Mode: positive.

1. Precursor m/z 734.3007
84.0883/92; 129.1054/999; 213.0880/169; 215.1399/58 [C10H19N2O3+]; 226.1185/390 [C10H16N3O3+]; 244.1278/404; 344.1295/52; 355.1600/195; 362.1360/440; 373.1700/171; 374.1705/75; 490.2350/62; 585.2507/92; 734.2977/405 [precursor]
Interpretation: Likely formula C29H47N7O13S ([M+H]+, ion C29H48N7O13S+). Estimated probability 0.92. Eluted at 166 s.

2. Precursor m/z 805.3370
129.1050/684; 213.0801/103; 215.1410/73; 226.1184/226 [C10H16N3O3+]; 244.1281/240; 355.1583/123; 373.1736/100; 433.1732/364; 434.1730/135; 435.1725/75; 561.2706/92; 585.2559/88; 803.3751/95; 805.3390/999 [precursor]
Interpretation: Ion formula probably C32H53N8O14S+. Estimated probability 0.58. Eluted at 168 s.

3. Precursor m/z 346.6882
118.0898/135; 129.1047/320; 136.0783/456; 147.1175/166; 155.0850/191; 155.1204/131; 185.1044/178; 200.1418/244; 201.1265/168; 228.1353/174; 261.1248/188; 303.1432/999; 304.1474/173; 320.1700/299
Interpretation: Unknown. Eluted at 169 s.

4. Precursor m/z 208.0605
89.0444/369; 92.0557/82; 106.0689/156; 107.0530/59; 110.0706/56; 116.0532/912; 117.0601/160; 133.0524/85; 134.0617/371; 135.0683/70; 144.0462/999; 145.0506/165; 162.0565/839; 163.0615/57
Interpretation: Ion formula probably C11H6N5+. Possibly formed in the source. Much of the strong signal is not assigned to this ion. Eluted at 169 s.

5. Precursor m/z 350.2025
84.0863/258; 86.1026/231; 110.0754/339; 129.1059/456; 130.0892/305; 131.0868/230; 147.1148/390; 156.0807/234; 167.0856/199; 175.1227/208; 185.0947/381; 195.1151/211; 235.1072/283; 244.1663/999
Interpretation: No confident match or formula. Eluted at 169 s.

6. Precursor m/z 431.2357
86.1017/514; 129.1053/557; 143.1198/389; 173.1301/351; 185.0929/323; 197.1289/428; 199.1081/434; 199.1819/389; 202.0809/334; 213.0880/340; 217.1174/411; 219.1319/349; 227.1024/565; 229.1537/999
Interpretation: No confident match or formula. Eluted at 169 s.

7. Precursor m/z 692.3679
203.1024/183 [C8H15N2O4+]; 215.1420/243 [C13H17N3+•]; 227.1028/163 [C10H15N2O4+]; 231.0997/315 [C10H11N6O+]; 244.0911/245; 258.1137/177 [C15H16NO3+]; 302.0970/304; 303.1454/190; 373.2011/202 [C22H29O5+]; 430.1964/189; 689.3185/172; 690.3392/215; 690.3650/245; 692.3699/999
Interpretation: Ion formula probably C31H50N9O9+. The call may need more than this one scan. Estimated probability 0.52. Eluted at 170 s.

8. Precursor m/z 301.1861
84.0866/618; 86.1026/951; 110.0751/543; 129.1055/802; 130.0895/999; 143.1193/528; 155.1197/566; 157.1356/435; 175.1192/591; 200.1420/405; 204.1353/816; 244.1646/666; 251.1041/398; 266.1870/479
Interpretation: No confident match or formula. Eluted at 171 s.

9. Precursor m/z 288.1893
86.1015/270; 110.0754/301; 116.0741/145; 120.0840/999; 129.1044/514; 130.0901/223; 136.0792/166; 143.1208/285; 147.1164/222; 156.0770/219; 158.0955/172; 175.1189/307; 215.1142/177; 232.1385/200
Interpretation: Unknown. Eluted at 171 s.

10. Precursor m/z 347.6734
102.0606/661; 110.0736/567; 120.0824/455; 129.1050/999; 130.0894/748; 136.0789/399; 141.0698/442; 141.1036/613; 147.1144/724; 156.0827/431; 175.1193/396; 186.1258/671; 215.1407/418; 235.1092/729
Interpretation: Low-mass fragments fit 141.0698 C11H9+. Eluted at 171 s.

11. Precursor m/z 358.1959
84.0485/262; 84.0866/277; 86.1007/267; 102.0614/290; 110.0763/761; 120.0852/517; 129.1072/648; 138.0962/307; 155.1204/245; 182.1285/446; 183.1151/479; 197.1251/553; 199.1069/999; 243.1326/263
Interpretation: Unknown. Eluted at 172 s.

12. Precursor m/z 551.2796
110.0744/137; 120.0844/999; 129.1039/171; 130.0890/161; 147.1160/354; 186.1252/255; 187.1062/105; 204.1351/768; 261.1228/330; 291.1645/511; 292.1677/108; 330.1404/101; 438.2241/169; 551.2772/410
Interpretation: Likely formula C25H38N6O8 ([M+H]+, ion C25H39N6O8+). Eluted at 172 s.

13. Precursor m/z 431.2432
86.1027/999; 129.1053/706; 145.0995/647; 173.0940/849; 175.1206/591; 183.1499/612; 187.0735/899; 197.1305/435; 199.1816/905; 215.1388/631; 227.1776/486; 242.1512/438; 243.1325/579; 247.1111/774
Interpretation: Not annotated. Eluted at 173 s.

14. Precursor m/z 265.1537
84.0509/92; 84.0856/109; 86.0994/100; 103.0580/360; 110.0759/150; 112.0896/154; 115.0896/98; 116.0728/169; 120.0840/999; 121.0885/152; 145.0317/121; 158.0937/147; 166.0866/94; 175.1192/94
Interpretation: Likely formula C14H20N2O3 ([M+H]+, ion C14H21N2O3+). Much of the strong signal is not assigned to this ion. Eluted at 173 s.

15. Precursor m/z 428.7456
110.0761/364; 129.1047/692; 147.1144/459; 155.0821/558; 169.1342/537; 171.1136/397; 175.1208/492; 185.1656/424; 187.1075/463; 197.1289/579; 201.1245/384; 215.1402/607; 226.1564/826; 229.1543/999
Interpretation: Low-mass fragments fit 169.1342 C9H17N2O+, 155.0821 C7H11N2O2+. Eluted at 174 s.

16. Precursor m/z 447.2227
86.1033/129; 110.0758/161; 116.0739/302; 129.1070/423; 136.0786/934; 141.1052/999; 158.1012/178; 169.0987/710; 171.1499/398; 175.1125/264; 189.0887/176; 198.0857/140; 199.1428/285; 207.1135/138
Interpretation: Low-mass fragments fit 171.1499 C9H19N2O+. Eluted at 174 s.

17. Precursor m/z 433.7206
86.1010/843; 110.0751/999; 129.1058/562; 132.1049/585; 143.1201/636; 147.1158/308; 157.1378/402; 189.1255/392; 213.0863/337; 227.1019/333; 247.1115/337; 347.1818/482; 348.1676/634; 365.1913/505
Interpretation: Unknown. Eluted at 174 s.

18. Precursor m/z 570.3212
110.0761/102; 155.0842/99; 157.0971/109 [C7H13N2O2+]; 171.1140/90 [C8H15N2O2+]; 183.1137/162 [C9H15N2O2+]; 186.0889/179; 215.1397/999 [C10H19N2O3+]; 216.1434/146; 229.1287/214 [C7H15N7O2+•]; 254.1490/102 [C10H18N6O2+•]; 257.1242/302; 285.1558/107; 311.1726/116 [C14H23N4O4+]; 328.1982/169
Interpretation: Likely formula C25H43N7O8 ([M+H]+, ion C25H44N7O8+). Estimated probability 0.71. Eluted at 175 s.

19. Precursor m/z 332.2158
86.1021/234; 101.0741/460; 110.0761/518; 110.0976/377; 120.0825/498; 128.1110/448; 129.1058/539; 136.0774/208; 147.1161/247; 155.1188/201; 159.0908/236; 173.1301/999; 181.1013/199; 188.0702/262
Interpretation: The ion is C15H30N3O5+. A better scan would help confirm this. Much of the strong signal is not assigned to this ion. Eluted at 175 s.

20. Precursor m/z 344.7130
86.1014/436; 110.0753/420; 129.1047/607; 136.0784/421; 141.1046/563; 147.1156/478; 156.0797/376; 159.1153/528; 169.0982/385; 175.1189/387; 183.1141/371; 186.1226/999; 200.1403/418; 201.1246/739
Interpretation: No annotation. Eluted at 175 s.

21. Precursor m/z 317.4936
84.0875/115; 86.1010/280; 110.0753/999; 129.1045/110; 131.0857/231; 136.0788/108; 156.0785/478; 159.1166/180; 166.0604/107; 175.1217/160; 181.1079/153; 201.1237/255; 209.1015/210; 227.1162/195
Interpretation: No confident match or formula. Eluted at 178 s.

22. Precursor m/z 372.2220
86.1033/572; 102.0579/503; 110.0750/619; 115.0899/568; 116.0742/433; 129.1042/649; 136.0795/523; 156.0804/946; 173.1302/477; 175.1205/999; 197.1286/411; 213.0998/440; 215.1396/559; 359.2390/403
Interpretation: Low-mass fragments fit 156.0804 C11H10N+. Eluted at 178 s.

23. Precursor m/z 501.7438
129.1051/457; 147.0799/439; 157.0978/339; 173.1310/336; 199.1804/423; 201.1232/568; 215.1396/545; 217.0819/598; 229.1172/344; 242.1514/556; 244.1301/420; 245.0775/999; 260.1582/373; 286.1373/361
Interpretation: Low-mass fragments fit 157.0978 C7H13N2O2+. Eluted at 178 s.

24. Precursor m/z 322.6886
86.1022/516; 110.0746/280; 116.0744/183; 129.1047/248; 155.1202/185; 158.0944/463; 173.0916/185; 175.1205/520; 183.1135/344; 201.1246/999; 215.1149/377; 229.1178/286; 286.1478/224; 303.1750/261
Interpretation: Not annotated. Eluted at 179 s.

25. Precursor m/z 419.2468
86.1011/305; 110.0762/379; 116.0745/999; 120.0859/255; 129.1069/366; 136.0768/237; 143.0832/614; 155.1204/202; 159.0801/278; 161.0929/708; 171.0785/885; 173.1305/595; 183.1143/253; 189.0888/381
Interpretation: The ion is C18H35N4O7+. A better scan would help confirm this. Much of the strong signal is not assigned to this ion. Eluted at 180 s.

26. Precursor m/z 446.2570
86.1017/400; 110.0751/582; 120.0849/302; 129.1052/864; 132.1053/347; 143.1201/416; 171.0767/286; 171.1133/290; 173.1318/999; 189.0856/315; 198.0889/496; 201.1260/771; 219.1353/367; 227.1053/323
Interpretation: Low-mass fragments fit 171.1133 C8H15N2O2+, 171.0767 C7H11N2O3+. Eluted at 180 s.

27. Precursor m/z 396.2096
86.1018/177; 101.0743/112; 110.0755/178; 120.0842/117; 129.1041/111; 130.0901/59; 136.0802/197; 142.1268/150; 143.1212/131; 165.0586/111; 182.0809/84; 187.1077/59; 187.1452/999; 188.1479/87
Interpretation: Ion formula probably C19H30N3O6+. A better scan would help confirm this. Eluted at 181 s.

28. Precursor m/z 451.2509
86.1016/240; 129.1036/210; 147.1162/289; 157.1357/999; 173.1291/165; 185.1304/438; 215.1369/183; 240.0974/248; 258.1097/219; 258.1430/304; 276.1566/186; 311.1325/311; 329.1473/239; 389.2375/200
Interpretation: Low-mass fragments fit 173.1291 C8H17N2O2+. Eluted at 182 s.

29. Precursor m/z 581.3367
110.0755/524; 178.1356/182 [C12H18O+•]; 197.1294/140 [C10H17N2O2+]; 214.1546/91 [C10H20N3O2+]; 223.1553/994 [C11H19N4O+]; 225.1247/95; 242.1490/252 [C9H18N6O2+•]; 251.1495/999; 313.1853/158; 361.1966/557 [C16H29N2O7+]; 362.1935/114; 379.2072/239; 492.2903/124; 581.3392/263 [precursor]
Interpretation: Likely formula C26H44N8O7 ([M+H]+, ion C26H45N8O7+). Estimated probability 0.88. Eluted at 182 s.
Ranked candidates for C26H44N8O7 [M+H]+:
  CC(C)CC(NC(=O)C(N)Cc1cnc[nH]1)C(=O)NC(CCC(N)=O)C(=O)NC(CC(C)C)C(=O)NC(C)C(=O)O (in silico) (0.08)
  CC(C)CC(N)C(=O)NC(Cc1cnc[nH]1)C(=O)NC(CCC(N)=O)C(=O)NC(CC(C)C)C(=O)NC(C)C(=O)O (in silico) (0.04)
  not listed (0.88)

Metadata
Sample origin: Mus musculus
Acquired on: maXis 4G
This injection: material: ileum; extract: methanol-water (7:3); treatment: taurocholic acid gavage
Title: Bile acids gavage experiment
MassIVE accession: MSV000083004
